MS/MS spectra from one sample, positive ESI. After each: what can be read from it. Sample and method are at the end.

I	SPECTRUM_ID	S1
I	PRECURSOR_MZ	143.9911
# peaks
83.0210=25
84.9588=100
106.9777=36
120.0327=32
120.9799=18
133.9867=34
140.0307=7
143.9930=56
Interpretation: Reads as inorganic or metal-containing ion. A better scan would help confirm this. (p = 0.61). Elutes at 1.0 min.

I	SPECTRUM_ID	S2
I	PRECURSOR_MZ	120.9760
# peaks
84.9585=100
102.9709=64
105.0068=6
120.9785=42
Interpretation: Reads as inorganic or metal-containing ion. A better scan would help confirm this. (p = 0.58). Elutes at 0.9 min.

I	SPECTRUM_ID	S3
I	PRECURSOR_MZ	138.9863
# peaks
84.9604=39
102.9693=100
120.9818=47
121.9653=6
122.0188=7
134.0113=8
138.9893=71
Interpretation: Reads as inorganic or metal-containing ion. A better scan would help confirm this. (p = 0.70). Elutes at 0.9 min.

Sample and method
Acquired on: maXis
Preparation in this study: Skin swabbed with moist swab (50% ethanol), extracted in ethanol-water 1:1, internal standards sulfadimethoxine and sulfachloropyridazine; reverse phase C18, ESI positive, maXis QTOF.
Run type: pooled QC
Method: C18 reverse phase, ESI positive, maXis
Project: Shiseido skin samples
